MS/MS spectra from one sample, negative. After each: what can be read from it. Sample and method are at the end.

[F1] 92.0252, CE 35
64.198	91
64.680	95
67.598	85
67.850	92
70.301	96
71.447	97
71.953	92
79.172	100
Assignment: Composition C4H2N3-; not identified further. Possibly formed in the source. Much of the strong signal is not assigned to this ion. The spectrum may be mixed. tR 107 s.

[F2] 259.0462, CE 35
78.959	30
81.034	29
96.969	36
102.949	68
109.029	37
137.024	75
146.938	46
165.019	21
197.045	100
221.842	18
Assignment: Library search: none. No formula scored well. tR 240 s.

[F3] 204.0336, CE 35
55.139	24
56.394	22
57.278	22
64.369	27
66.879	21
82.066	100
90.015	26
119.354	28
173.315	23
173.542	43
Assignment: Ion formula probably C7H10NO4S-. A better scan would help confirm this. Much of the strong signal is not assigned to this ion. tR 135 s.

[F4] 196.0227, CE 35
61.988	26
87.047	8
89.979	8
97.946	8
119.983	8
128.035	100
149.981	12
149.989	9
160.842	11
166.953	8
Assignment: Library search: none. No formula scored well. Mass differences fit C2H6O to 149.981. tR 107 s.

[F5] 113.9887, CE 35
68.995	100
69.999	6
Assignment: [M-H]- of C2HF3O2, probably Trifluoroacetic acid, O=C(O)C(F)(F)F. Likely class: Carboxylic acids and derivatives. What was isolated is the M+1 isotope of that ion. tR 65 s.

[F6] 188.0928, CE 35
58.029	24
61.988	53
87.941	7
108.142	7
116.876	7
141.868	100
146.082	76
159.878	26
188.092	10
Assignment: Composition C8H14NO4-; not identified further. Likely class: Carboxylic acids and derivatives. tR 248 s.
Peak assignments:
- 58.029 = C2H4NO- (loss of C6H10O3)
- 146.082 = C6H12NO3- (loss of C2H2O)
- 188.092 = C8H14NO4- precursor

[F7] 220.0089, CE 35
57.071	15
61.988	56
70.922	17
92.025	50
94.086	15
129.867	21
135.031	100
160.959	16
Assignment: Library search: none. No formula scored well. tR 105 s.

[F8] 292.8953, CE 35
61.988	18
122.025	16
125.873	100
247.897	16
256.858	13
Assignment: Reads as inorganic or metal-containing ion. tR 88 s.

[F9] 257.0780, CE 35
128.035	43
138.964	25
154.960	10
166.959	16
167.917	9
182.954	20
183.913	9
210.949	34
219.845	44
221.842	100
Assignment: Reads as inorganic or metal-containing ion. The spectrum may be mixed. tR 208 s.

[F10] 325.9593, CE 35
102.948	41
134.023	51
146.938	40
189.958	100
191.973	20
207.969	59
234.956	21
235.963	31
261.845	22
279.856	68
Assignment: Reads as inorganic or metal-containing ion. tR 107 s.

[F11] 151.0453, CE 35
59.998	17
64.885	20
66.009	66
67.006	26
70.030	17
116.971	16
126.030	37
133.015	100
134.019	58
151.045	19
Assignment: [M-H]- of C5H5N5O, probably guanine, Nc1nc(O)c2[nH]cnc2n1. What was isolated is the M+1 isotope of that ion. tR 73 s.

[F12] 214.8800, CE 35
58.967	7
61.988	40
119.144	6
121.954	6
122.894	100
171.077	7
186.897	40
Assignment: Reads as inorganic or metal-containing ion. tR 118 s.

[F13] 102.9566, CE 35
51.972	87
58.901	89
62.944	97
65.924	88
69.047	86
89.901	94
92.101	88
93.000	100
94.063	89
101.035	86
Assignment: Reads as inorganic or metal-containing ion. tR 153 s.

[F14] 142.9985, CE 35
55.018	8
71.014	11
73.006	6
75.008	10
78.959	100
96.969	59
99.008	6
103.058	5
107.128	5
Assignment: Reads as inorganic or metal-containing ion. tR 94 s.

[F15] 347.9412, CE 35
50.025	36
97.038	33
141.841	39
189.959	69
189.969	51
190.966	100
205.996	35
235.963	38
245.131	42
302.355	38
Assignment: Reads as inorganic or metal-containing ion. tR 105 s.

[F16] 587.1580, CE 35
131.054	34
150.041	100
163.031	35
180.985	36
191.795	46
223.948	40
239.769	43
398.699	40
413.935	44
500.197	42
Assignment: Composition C20H24N10NaO10-; not identified further. Another ion of the same compound would help confirm this. Much of the strong signal is not assigned to this ion. tR 241 s.

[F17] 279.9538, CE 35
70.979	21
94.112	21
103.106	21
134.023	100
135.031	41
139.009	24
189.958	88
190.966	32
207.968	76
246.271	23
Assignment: Reads as inorganic or metal-containing ion. tR 105 s.

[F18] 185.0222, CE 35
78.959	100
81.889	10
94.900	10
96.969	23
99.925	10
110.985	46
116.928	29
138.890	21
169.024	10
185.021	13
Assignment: Reads as inorganic or metal-containing ion. A better scan would help confirm this. tR 50 s.

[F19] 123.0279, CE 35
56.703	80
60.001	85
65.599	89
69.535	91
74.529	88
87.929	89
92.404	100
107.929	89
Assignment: Ion formula probably C6H4NO2-. What was isolated is the M+1 isotope of that ion. tR 91 s.

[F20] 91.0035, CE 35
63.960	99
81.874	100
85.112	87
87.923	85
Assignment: Reads as inorganic or metal-containing ion. tR 116 s.

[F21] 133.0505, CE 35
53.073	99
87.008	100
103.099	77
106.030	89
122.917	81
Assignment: Ion formula probably C5H9O4-. Much of the strong signal is not assigned to this ion. The spectrum may be mixed. tR 181 s.

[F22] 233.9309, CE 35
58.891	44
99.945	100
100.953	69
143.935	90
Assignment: Reads as inorganic or metal-containing ion. tR 167 s.

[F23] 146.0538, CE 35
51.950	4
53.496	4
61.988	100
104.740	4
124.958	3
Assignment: Ion formula probably C6H9O4-. What was isolated is the M+1 isotope of that ion. The spectrum may be mixed. tR 229 s.

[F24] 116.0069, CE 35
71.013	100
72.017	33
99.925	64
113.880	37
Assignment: Composition C4H3O4-; not identified further. What was isolated is the M+1 isotope of that ion. tR 116 s.

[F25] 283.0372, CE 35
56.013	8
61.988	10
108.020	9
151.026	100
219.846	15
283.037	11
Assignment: Composition C9H12N2NaO5S-; not identified further. Another ion of the same compound would help confirm this. The spectrum may be mixed. tR 262 s.

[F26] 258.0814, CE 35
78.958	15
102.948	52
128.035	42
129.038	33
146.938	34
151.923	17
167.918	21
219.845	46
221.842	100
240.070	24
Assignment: Composition C10H13N2O6-; not identified further. What was isolated is the M+1 isotope of that ion. The spectrum may be mixed. tR 178 s.

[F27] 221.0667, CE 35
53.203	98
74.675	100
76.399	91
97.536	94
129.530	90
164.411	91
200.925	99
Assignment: Composition C8H13O7-; not identified further. Another ion of the same compound would help confirm this. Much of the strong signal is not assigned to this ion. tR 100 s.

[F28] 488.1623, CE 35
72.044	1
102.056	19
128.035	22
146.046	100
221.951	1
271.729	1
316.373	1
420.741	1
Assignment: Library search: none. No formula scored well. tR 48 s.

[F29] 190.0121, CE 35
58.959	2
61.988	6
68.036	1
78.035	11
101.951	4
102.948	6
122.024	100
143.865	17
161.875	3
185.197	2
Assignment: Ion C7H5NNaO4-, likely [M-H+HCOONa]- of C6H5NO2; structure open. Another ion of the same compound would help confirm this. tR 83 s.
Peak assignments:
- 78.035 = C5H4N- (loss of C2HNaO4)
- 122.024 = C6H4NO2- (loss of CHNaO2)

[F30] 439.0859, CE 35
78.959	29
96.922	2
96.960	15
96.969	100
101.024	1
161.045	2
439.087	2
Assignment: Ion formula probably C12H24O15P-. The call may need more than this one scan. tR 48 s.
Peak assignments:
- 78.959 = O3P-
- 96.969 = H2O4P-
- 439.087 = C12H24O15P- precursor

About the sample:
Source: Vibrio cholerae
Acquired on: Thermo Fusion Orbitrap
Material: bacterial cells
Strain: N16961 background
Method: rp neg
Run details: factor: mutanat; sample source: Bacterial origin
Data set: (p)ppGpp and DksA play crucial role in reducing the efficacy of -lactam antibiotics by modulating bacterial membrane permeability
